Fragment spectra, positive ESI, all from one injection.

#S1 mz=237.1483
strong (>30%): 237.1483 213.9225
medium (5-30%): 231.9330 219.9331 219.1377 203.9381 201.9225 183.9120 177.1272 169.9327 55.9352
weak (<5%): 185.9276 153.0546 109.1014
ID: The ion is C14H21O3+. A better scan would help confirm this. Much of the strong signal is not assigned to this ion. Retention time: 412 s.

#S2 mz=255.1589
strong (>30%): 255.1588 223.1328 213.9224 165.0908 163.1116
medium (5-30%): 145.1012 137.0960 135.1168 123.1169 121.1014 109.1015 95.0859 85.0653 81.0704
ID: Likely formula C14H22O4 ([M+H]+, ion C14H23O4+). (p = 0.89). Retention time: 415 s.
Annotated peaks: 255.1588 = C14H23O4+ precursor | 223.1328 = C13H19O3+ (loss of CH4O) | 165.0908 = C10H13O2+ (loss of C4H10O2) | 163.1116 = C11H15O+ (loss of C3H8O3) | 145.1012 = C11H13+ | 137.0960 = C9H13O+ | 135.1168 = C10H15+ | 123.1169 = C9H15+ | 121.1014 = C9H13+ | 109.1015 = C8H13+ | 95.0859 = C7H11+ | 85.0653 = C5H9O+ | 81.0704 = C6H9+

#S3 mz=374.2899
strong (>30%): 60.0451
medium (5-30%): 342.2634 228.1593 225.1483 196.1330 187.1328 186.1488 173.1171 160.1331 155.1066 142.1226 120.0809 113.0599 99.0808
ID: Likely formula C20H39NO5 ([M+H]+, ion C20H40NO5+). (p = 0.74). Retention time: 416 s.
Annotated peaks: 342.2634 = C19H36NO4+ (loss of CH4O) | 228.1593 = C12H22NO3+ | 196.1330 = C11H18NO2+ | 187.1328 = C10H19O3+ | 186.1488 = C10H20NO2+ | 173.1171 = C9H17O3+ | 160.1331 = C8H18NO2+ | 155.1066 = C9H15O2+ | 142.1226 = C8H16NO+ | 120.0809 = C8H10N+ | 113.0599 = C6H9O2+ | 99.0808 = C6H11O+ | 60.0451 = C2H6NO+

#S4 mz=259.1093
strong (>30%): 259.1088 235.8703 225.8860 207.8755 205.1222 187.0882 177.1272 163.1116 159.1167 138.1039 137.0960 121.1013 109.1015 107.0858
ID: Ion formula probably C13H20ClO3+. (p = 0.59). Retention time: 416 s.
Annotated peaks: 259.1088 = C13H20ClO3+ precursor | 205.1222 = C13H17O2+ (loss of H3ClO) | 187.0882 = C10H16ClO+ (loss of C3H4O2) | 177.1272 = C12H17O+ (loss of CH3ClO2) | 163.1116 = C11H15O+ (loss of C2H5ClO2) | 159.1167 = C12H15+ (loss of CH5ClO3) | 137.0960 = C9H13O+ | 121.1013 = C9H13+ | 109.1015 = C8H13+ | 107.0858 = C8H11+

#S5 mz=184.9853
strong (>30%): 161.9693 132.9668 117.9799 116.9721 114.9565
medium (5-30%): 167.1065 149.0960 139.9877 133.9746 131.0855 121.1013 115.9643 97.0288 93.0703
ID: Reads as inorganic or metal-containing ion. (p = 0.80). Retention time: 418 s.

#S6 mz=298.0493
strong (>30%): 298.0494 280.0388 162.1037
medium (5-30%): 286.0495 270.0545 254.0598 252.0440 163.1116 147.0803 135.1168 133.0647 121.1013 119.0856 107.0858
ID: Precursor loses H2O to 280.0388, CO to 270.0545, CO2 to 254.0598, CH2O2 to 252.0440. By mass alone: 147.0803 C10H11O+, 119.0856 C9H11+, 107.0858 C8H11+. No formula scored well. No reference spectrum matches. Retention time: 419 s.

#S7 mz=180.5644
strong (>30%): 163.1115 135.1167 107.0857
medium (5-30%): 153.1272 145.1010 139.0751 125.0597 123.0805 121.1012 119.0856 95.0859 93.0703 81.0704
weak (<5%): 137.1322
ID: No formula scored well. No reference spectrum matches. Retention time: 419 s.

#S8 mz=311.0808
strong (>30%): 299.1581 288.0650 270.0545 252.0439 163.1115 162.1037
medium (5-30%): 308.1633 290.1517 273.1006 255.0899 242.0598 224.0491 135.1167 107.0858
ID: By mass alone: 163.1115 C11H15O+, 135.1167 C10H15+, 107.0858 C8H11+. No formula scored well. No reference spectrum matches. Retention time: 420 s.

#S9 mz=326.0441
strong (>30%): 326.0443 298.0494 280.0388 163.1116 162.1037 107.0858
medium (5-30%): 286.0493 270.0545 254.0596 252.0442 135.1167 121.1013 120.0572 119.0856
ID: Reads as iron adduct ion (FeC13H18O6+). (p = 0.55). Retention time: 421 s.

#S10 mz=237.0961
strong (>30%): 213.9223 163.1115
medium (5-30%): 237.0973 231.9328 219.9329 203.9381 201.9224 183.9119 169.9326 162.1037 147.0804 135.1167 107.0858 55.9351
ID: By mass alone: 163.1115 C11H15O+, 135.1167 C10H15+, 107.0858 C8H11+. No formula scored well. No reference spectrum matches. Retention time: 421 s.

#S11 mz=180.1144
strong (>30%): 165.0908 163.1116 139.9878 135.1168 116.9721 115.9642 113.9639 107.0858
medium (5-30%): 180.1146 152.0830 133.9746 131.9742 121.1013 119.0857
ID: Precursor loses C2H4 to 152.0830. By mass alone: 163.1116 C11H15O+, 135.1168 C10H15+, 121.1013 C9H13+, 119.0857 C9H11+, 107.0858 C8H11+. No formula scored well. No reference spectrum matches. Retention time: 422 s.

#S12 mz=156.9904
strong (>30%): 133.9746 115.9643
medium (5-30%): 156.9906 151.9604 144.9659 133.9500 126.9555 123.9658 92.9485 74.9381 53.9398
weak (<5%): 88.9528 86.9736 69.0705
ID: Reads as inorganic or metal-containing ion. (p = 0.80). Retention time: 422 s.

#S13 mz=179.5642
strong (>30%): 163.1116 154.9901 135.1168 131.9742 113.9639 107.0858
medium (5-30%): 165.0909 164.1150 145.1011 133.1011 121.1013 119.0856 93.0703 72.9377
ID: No formula scored well. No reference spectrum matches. Retention time: 422 s.

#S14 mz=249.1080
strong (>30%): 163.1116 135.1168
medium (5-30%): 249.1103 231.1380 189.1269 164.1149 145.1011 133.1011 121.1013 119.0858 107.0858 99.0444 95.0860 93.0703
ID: By mass alone: 163.1116 C11H15O+, 135.1168 C10H15+, 133.1011 C10H13+, 121.1013 C9H13+, 119.0858 C9H11+, 107.0858 C8H11+, 99.0444 C5H7O2+. No formula scored well. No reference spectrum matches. Retention time: 422 s.

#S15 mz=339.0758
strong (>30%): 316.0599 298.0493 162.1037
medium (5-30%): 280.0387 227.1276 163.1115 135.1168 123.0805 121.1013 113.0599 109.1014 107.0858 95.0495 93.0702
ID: By mass alone: 163.1115 C11H15O+, 135.1168 C10H15+, 123.0805 C8H11O+, 121.1013 C9H13+, 113.0599 C6H9O2+, 109.1014 C8H13+, 107.0858 C8H11+, 95.0495 C6H7O+, 93.0702 C7H9+. No formula scored well. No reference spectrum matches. Retention time: 424 s.

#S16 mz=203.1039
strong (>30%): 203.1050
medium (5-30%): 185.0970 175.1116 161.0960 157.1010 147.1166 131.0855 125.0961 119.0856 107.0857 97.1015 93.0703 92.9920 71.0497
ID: Likely formula C11H16O2 ([M+Na]+, ion C11H16NaO2+). Another ion of the same compound would help confirm this. (p = 0.84). Retention time: 425 s.
Annotated peaks: 203.1050 = C11H16NaO2+ precursor | 161.0960 = C11H13O+ (loss of H3NaO) | 131.0855 = C10H11+ (loss of CH5NaO2) | 125.0961 = C8H13O+ (loss of C3H3NaO) | 119.0856 = C9H11+ (loss of C2H5NaO2) | 107.0857 = C8H11+ (loss of C3H5NaO2) | 97.1015 = C7H13+ | 93.0703 = C7H9+ | 71.0497 = C4H7O+

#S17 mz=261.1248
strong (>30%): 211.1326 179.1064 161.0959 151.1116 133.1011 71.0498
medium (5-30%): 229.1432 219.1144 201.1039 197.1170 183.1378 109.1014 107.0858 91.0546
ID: Precursor loses C2H4O2 to 201.1039. Candidate ion formulas, none certain: C12H22O4P+, score 0.67. The first would be C12H21O4P as [M+H]+. If C12H22O4P+: main product ions: 219.1144 C10H20O3P+, 161.0959 C11H13O+, 151.1116 C10H15O+, 133.1011 C10H13+, 109.1014 C8H13+, 107.0858 C8H11+, 91.0546 C7H7+, 71.0498 C4H7O+. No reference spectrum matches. Retention time: 425 s.

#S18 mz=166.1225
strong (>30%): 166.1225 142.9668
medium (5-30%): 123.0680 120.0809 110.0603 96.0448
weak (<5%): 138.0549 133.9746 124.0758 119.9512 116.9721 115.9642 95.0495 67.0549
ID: The ion is C10H16NO+. (p = 0.96). Retention time: 428 s.
Annotated peaks: 166.1225 = C10H16NO+ precursor | 124.0758 = C7H10NO+ (loss of C3H6) | 123.0680 = C7H9NO+• | 120.0809 = C8H10N+ (loss of C2H6O) | 110.0603 = C6H8NO+ (loss of C4H8) | 96.0448 = C5H6NO+ (loss of C5H10) | 67.0549 = C5H7+ (loss of C5H9NO)

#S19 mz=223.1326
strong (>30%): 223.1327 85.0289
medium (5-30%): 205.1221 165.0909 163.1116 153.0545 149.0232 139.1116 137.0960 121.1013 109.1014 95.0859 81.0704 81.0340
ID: Likely formula C13H18O3 ([M+H]+, ion C13H19O3+). (p = 0.84). Retention time: 429 s.
Annotated peaks: 223.1327 = C13H19O3+ precursor | 205.1221 = C13H17O2+ (loss of H2O) | 165.0909 = C10H13O2+ (loss of C3H6O) | 163.1116 = C11H15O+ (loss of C2H4O2) | 153.0545 = C8H9O3+ (loss of C5H10) | 139.1116 = C9H15O+ (loss of C4H4O2) | 137.0960 = C9H13O+ (loss of C4H6O2) | 121.1013 = C9H13+ | 109.1014 = C8H13+ | 95.0859 = C7H11+ | 85.0289 = C4H5O2+ | 81.0704 = C6H9+ | 81.0340 = C5H5O+

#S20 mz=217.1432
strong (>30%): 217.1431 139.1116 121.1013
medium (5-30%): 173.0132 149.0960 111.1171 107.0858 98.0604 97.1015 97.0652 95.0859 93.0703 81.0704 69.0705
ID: [M+H]+ of C11H20O4; best candidate, uncertain: 10-Methoxy-10-oxodecanoic acid, COC(=O)CCCCCCCCC(=O)O. (p = 0.59). Retention time: 429 s.
Chance of each structure for C11H20O4 [M+H]+: 10-Methoxy-10-oxodecanoic acid, COC(=O)CCCCCCCCC(=O)O, p=59% | Undecanedioic acid, O=C(O)CCCCCCCCCC(=O)O, p=5% | other, p=36%
Annotated peaks: 217.1431 = C11H21O4+ precursor | 149.0960 = C10H13O+ (loss of CH8O3) | 139.1116 = C9H15O+ (loss of C2H6O3) | 121.1013 = C9H13+ (loss of C2H8O4) | 111.1171 = C8H15+ | 107.0858 = C8H11+ | 97.1015 = C7H13+ | 97.0652 = C6H9O+ | 95.0859 = C7H11+ | 93.0703 = C7H9+ | 81.0704 = C6H9+ | 69.0705 = C5H9+

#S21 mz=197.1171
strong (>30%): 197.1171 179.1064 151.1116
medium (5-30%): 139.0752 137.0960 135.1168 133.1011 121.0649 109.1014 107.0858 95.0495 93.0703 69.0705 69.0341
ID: [M+H]+ of C11H16O3, probably Loliolide, CC1(C)CC(O)CC2(C)OC(=O)C=C12. Likely class: Benzofurans. (p = 0.80). Retention time: 430 s.
Chance of each structure for C11H16O3 [M+H]+: Loliolide, CC1(C)CC(O)CC2(C)OC(=O)C=C12, p=80% | other, p=20%
Annotated peaks: 197.1171 = C11H17O3+ precursor | 179.1064 = C11H15O2+ (loss of H2O) | 151.1116 = C10H15O+ (loss of CH2O2) | 139.0752 = C8H11O2+ (loss of C3H6O) | 137.0960 = C9H13O+ (loss of C2H4O2) | 135.1168 = C10H15+ (loss of CH2O3) | 133.1011 = C10H13+ (loss of CH2O2 + H2O) | 121.0649 = C8H9O+ (loss of C3H8O2) | 109.1014 = C8H13+ (loss of C3H4O3) | 107.0858 = C8H11+ (loss of C3H6O3) | 95.0495 = C6H7O+ | 93.0703 = C7H9+ | 69.0705 = C5H9+ | 69.0341 = C4H5O+

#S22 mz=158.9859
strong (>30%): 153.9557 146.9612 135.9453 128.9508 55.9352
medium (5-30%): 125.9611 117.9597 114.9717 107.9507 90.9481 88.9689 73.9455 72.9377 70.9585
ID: Reads as inorganic or metal-containing ion. (p = 0.80). Retention time: 431 s.

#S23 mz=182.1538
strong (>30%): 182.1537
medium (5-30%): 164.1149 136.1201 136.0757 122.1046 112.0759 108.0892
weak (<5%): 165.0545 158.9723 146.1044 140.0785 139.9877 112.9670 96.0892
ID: The ion is C11H20NO+. A better scan would help confirm this. Retention time: 433 s.

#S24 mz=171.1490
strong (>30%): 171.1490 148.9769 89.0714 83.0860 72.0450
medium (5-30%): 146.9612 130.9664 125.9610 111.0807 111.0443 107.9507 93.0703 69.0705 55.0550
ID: Ion formula probably C9H19N2O+. (p = 0.88). Retention time: 434 s.
Annotated peaks: 171.1490 = C9H19N2O+ precursor | 111.0807 = C7H11O+ (loss of C2H8N2) | 93.0703 = C7H9+ (loss of C2H10N2O) | 89.0714 = C3H9N2O+ (loss of C6H10) | 83.0860 = C6H11+ (loss of C3H8N2O) | 72.0450 = C3H6NO+ (loss of C6H13N) | 69.0705 = C5H9+ | 55.0550 = C4H7+

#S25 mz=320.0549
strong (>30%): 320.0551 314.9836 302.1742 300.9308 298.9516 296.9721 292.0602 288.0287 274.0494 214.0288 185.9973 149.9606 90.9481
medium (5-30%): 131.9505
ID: Reads as iron adduct ion (FeC11H20O7+). (p = 0.62). Retention time: 440 s.

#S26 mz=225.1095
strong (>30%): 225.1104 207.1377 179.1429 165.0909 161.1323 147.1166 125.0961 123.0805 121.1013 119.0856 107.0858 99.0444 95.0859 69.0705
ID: Ion formula probably C10H18NaO4+. A better scan would help confirm this. (p = 0.76). Retention time: 441 s.
Annotated peaks: 225.1104 = C10H18NaO4+ precursor | 165.0909 = C10H13O2+ (loss of H5NaO2) | 125.0961 = C8H13O+ | 123.0805 = C8H11O+ | 121.1013 = C9H13+ | 119.0856 = C9H11+ | 107.0858 = C8H11+ | 99.0444 = C5H7O2+ | 95.0859 = C7H11+ | 69.0705 = C5H9+

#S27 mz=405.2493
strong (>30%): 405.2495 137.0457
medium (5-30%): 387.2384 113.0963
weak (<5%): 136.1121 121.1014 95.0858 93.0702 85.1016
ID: Likely formula C21H32N4O4 ([M+H]+, ion C21H33N4O4+). (p = 0.79). Retention time: 442 s.
Chance of each structure for C21H32N4O4 [M+H]+: O=C(O)CCCCCCCCCCCCCCC(=O)n1cnc2c(=O)[nH]cnc21 (in silico), p=7% | CCCCCCC(C(=O)CCCCCCCC(=O)O)n1cnc2c(=O)[nH]cnc21 (in silico), p=3% | other, p=90%
Annotated peaks: 405.2495 = C21H33N4O4+ precursor | 387.2384 = C21H31N4O3+ (loss of H2O) | 137.0457 = C5H5N4O+ | 113.0963 = C7H13O+ | 85.1016 = C6H13+

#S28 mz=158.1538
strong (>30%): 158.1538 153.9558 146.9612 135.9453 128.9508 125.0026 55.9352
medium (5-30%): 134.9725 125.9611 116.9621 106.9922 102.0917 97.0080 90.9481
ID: Ion formula probably C9H20NO+. A better scan would help confirm this. Much of the strong signal is not assigned to this ion. Retention time: 444 s.

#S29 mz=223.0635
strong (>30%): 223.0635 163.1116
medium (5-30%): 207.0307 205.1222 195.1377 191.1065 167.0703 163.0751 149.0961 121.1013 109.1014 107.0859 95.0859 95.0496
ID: By mass alone: 107.0859 C8H11+, 95.0859 C7H11+, 95.0496 C6H7O+. No formula scored well. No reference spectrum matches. Retention time: 444 s.

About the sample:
Source given for the study: environmental samples
Sample metadata: method: laboratory 9; extract: PPL solid-phase extraction; material: algae extract
Data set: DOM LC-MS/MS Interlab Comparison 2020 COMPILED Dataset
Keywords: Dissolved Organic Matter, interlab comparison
